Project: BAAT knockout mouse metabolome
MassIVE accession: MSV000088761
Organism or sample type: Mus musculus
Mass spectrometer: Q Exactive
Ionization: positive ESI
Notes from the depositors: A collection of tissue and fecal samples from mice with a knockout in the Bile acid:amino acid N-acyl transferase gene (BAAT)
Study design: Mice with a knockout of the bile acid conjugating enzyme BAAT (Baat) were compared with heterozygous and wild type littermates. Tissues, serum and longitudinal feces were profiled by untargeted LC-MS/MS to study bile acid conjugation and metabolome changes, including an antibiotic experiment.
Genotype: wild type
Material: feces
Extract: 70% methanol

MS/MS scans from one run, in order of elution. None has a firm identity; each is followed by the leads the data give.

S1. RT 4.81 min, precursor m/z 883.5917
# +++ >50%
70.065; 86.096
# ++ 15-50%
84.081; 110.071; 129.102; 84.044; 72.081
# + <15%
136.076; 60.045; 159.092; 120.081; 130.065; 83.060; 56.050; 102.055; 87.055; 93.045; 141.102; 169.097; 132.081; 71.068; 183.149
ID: Small ions: 159.092 C10H11N2+, 136.076 C8H10NO+, 130.065 C9H8N+, 129.102 C6H13N2O+, 120.081 C8H10N+, 110.071 C5H8N3+, 102.055 C4H8NO2+, 86.096 C5H12N+, 84.081 C5H10N+, 84.044 C4H6NO+, 83.060 C4H7N2+, 72.081 C4H10N+, 70.065 C4H8N+, 60.045 C2H6NO+, 56.050 C3H6N+. No confident formula. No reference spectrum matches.

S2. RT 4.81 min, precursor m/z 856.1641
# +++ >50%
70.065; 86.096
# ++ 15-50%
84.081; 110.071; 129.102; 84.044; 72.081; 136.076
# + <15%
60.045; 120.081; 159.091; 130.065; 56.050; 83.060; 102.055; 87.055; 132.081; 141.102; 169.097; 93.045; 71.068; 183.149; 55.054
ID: Small ions: 159.091 C10H11N2+, 141.102 C7H13N2O+, 136.076 C8H10NO+, 132.081 C9H10N+, 130.065 C9H8N+, 129.102 C6H13N2O+, 120.081 C8H10N+, 110.071 C5H8N3+, 102.055 C4H8NO2+, 87.055 C3H7N2O+, 86.096 C5H12N+, 84.081 C5H10N+, 84.044 C4H6NO+, 83.060 C4H7N2+, 72.081 C4H10N+, 70.065 C4H8N+, 60.045 C2H6NO+, 56.050 C3H6N+. No confident formula. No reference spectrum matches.

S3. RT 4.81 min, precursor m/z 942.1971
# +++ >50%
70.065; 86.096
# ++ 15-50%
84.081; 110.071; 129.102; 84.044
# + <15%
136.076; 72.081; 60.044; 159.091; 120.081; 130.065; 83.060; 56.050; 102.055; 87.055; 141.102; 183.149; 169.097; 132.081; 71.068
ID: Small ions: 159.091 C10H11N2+, 141.102 C7H13N2O+, 136.076 C8H10NO+, 130.065 C9H8N+, 129.102 C6H13N2O+, 120.081 C8H10N+, 110.071 C5H8N3+, 102.055 C4H8NO2+, 87.055 C3H7N2O+, 86.096 C5H12N+, 84.081 C5H10N+, 84.044 C4H6NO+, 83.060 C4H7N2+, 72.081 C4H10N+, 70.065 C4H8N+, 60.044 C2H6NO+, 56.050 C3H6N+. No confident formula. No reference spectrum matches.

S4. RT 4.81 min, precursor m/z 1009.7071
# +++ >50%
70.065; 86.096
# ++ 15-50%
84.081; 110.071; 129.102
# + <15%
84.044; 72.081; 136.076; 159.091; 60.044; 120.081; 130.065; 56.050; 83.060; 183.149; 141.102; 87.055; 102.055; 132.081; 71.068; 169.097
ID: Small ions: 159.091 C10H11N2+, 141.102 C7H13N2O+, 136.076 C8H10NO+, 130.065 C9H8N+, 129.102 C6H13N2O+, 120.081 C8H10N+, 110.071 C5H8N3+, 87.055 C3H7N2O+, 86.096 C5H12N+, 84.081 C5H10N+, 84.044 C4H6NO+, 83.060 C4H7N2+, 72.081 C4H10N+, 70.065 C4H8N+, 60.044 C2H6NO+, 56.050 C3H6N+. No confident formula. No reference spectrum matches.

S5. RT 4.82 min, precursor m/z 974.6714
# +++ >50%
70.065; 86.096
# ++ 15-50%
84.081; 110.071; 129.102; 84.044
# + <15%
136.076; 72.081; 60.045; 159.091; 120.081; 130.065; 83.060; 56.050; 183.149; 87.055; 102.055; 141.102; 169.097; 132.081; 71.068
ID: Small ions: 159.091 C10H11N2+, 136.076 C8H10NO+, 130.065 C9H8N+, 129.102 C6H13N2O+, 120.081 C8H10N+, 110.071 C5H8N3+, 102.055 C4H8NO2+, 87.055 C3H7N2O+, 86.096 C5H12N+, 84.081 C5H10N+, 84.044 C4H6NO+, 83.060 C4H7N2+, 72.081 C4H10N+, 70.065 C4H8N+, 60.045 C2H6NO+, 56.050 C3H6N+. No confident formula. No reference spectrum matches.

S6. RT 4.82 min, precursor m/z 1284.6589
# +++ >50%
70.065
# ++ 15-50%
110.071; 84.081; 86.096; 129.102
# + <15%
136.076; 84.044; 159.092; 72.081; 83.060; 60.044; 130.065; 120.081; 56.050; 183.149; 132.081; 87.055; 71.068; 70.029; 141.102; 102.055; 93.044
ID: Small ions: 159.092 C10H11N2+, 136.076 C8H10NO+, 130.065 C9H8N+, 129.102 C6H13N2O+, 120.081 C8H10N+, 110.071 C5H8N3+, 86.096 C5H12N+, 84.081 C5H10N+, 84.044 C4H6NO+, 83.060 C4H7N2+, 72.081 C4H10N+, 70.065 C4H8N+, 60.044 C2H6NO+, 56.050 C3H6N+. No confident formula. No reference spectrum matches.

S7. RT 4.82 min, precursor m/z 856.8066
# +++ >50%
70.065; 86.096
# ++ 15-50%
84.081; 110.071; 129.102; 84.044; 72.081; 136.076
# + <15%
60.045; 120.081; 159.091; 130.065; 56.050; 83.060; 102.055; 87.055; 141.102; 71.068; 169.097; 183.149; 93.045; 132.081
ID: Small ions: 159.091 C10H11N2+, 136.076 C8H10NO+, 130.065 C9H8N+, 129.102 C6H13N2O+, 120.081 C8H10N+, 110.071 C5H8N3+, 102.055 C4H8NO2+, 87.055 C3H7N2O+, 86.096 C5H12N+, 84.081 C5H10N+, 84.044 C4H6NO+, 83.060 C4H7N2+, 72.081 C4H10N+, 70.065 C4H8N+, 60.045 C2H6NO+, 56.050 C3H6N+. No confident formula. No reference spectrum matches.

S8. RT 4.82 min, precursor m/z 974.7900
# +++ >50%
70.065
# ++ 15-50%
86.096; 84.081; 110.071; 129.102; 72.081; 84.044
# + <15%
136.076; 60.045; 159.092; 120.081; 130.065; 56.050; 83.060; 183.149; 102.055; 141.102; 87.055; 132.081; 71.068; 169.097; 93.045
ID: Best ion formula, uncertain: C56H104N5O8+. Another ion of the same compound would help confirm this.
Annotated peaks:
56.050 C3H6N+
60.045 C2H6NO+
70.065 C4H8N+
72.081 C4H10N+
83.060 C4H7N2+
84.044 C4H6NO+
84.081 C5H10N+
86.096 C5H12N+
87.055 C3H7N2O+
93.045 C5H5N2+
102.055 C4H8NO2+
110.071 C5H8N3+
120.081 C8H10N+
129.102 C6H13N2O+
130.065 C9H8N+
132.081 C9H10N+
136.076 C8H10NO+
141.102 C7H13N2O+
159.092 C10H11N2+
169.097 C8H13N2O2+
183.149 C10H19N2O+

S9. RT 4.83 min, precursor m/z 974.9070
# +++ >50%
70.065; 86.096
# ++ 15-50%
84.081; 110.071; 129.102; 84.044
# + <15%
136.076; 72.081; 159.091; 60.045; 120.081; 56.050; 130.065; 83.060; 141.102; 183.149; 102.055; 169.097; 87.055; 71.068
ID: Small ions: 159.091 C10H11N2+, 141.102 C7H13N2O+, 136.076 C8H10NO+, 130.065 C9H8N+, 129.102 C6H13N2O+, 120.081 C8H10N+, 110.071 C5H8N3+, 102.055 C4H8NO2+, 86.096 C5H12N+, 84.081 C5H10N+, 84.044 C4H6NO+, 83.060 C4H7N2+, 72.081 C4H10N+, 70.065 C4H8N+, 60.045 C2H6NO+, 56.050 C3H6N+. No confident formula. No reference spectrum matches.

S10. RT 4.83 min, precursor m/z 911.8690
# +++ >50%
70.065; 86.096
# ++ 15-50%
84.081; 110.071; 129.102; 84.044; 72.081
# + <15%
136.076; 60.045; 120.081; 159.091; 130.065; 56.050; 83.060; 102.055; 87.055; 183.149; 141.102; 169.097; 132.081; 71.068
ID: Small ions: 159.091 C10H11N2+, 141.102 C7H13N2O+, 136.076 C8H10NO+, 130.065 C9H8N+, 129.102 C6H13N2O+, 120.081 C8H10N+, 110.071 C5H8N3+, 102.055 C4H8NO2+, 87.055 C3H7N2O+, 86.096 C5H12N+, 84.081 C5H10N+, 84.044 C4H6NO+, 83.060 C4H7N2+, 72.081 C4H10N+, 70.065 C4H8N+, 60.045 C2H6NO+, 56.050 C3H6N+. No confident formula. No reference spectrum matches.

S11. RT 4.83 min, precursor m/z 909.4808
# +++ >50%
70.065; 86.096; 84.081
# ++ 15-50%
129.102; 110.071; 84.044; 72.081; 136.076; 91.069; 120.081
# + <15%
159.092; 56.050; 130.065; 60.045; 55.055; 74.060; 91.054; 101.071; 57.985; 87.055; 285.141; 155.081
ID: Small ions: 159.092 C10H11N2+, 136.076 C8H10NO+, 130.065 C9H8N+, 129.102 C6H13N2O+, 120.081 C8H10N+, 110.071 C5H8N3+, 101.071 C4H9N2O+, 91.054 C7H7+, 86.096 C5H12N+, 84.081 C5H10N+, 84.044 C4H6NO+, 74.060 C3H8NO+, 72.081 C4H10N+, 70.065 C4H8N+, 60.045 C2H6NO+, 56.050 C3H6N+, 55.055 C4H7+. No confident formula. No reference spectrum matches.

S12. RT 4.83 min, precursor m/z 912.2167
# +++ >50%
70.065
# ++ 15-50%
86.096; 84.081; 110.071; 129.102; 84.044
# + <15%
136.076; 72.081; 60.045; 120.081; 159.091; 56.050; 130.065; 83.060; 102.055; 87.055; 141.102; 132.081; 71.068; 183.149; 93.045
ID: Small ions: 159.091 C10H11N2+, 136.076 C8H10NO+, 130.065 C9H8N+, 129.102 C6H13N2O+, 120.081 C8H10N+, 110.071 C5H8N3+, 102.055 C4H8NO2+, 87.055 C3H7N2O+, 86.096 C5H12N+, 84.081 C5H10N+, 84.044 C4H6NO+, 83.060 C4H7N2+, 72.081 C4H10N+, 70.065 C4H8N+, 60.045 C2H6NO+, 56.050 C3H6N+. No confident formula. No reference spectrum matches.

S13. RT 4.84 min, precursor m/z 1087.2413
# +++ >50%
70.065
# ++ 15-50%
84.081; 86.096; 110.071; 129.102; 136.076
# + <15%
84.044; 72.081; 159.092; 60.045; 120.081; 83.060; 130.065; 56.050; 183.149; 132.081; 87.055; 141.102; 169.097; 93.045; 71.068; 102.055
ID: Small ions: 159.092 C10H11N2+, 136.076 C8H10NO+, 132.081 C9H10N+, 130.065 C9H8N+, 129.102 C6H13N2O+, 120.081 C8H10N+, 110.071 C5H8N3+, 87.055 C3H7N2O+, 86.096 C5H12N+, 84.081 C5H10N+, 84.044 C4H6NO+, 83.060 C4H7N2+, 72.081 C4H10N+, 70.065 C4H8N+, 60.045 C2H6NO+, 56.050 C3H6N+. No confident formula. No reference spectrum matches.

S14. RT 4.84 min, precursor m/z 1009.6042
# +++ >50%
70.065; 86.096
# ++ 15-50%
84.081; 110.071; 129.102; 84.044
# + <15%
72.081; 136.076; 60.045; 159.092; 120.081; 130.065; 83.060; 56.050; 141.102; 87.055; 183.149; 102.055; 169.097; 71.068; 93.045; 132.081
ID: Small ions: 159.092 C10H11N2+, 141.102 C7H13N2O+, 136.076 C8H10NO+, 130.065 C9H8N+, 129.102 C6H13N2O+, 120.081 C8H10N+, 110.071 C5H8N3+, 102.055 C4H8NO2+, 87.055 C3H7N2O+, 86.096 C5H12N+, 84.081 C5H10N+, 84.044 C4H6NO+, 83.060 C4H7N2+, 72.081 C4H10N+, 70.065 C4H8N+, 60.045 C2H6NO+, 56.050 C3H6N+. No confident formula. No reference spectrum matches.

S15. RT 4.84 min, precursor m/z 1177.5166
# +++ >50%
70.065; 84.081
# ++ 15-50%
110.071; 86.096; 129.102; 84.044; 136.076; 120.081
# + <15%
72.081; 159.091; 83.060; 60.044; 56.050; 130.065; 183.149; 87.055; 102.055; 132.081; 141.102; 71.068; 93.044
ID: Small ions: 159.091 C10H11N2+, 136.076 C8H10NO+, 132.081 C9H10N+, 130.065 C9H8N+, 129.102 C6H13N2O+, 120.081 C8H10N+, 110.071 C5H8N3+, 102.055 C4H8NO2+, 87.055 C3H7N2O+, 86.096 C5H12N+, 84.081 C5H10N+, 84.044 C4H6NO+, 83.060 C4H7N2+, 72.081 C4H10N+, 70.065 C4H8N+, 60.044 C2H6NO+, 56.050 C3H6N+. No confident formula. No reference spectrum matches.

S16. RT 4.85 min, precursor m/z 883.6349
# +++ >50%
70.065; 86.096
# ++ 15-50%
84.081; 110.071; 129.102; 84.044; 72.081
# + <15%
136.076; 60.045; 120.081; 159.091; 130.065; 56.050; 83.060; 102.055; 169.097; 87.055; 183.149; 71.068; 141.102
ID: Small ions: 159.091 C10H11N2+, 136.076 C8H10NO+, 130.065 C9H8N+, 129.102 C6H13N2O+, 120.081 C8H10N+, 110.071 C5H8N3+, 102.055 C4H8NO2+, 86.096 C5H12N+, 84.081 C5H10N+, 84.044 C4H6NO+, 83.060 C4H7N2+, 72.081 C4H10N+, 70.065 C4H8N+, 60.045 C2H6NO+, 56.050 C3H6N+. No confident formula. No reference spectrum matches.
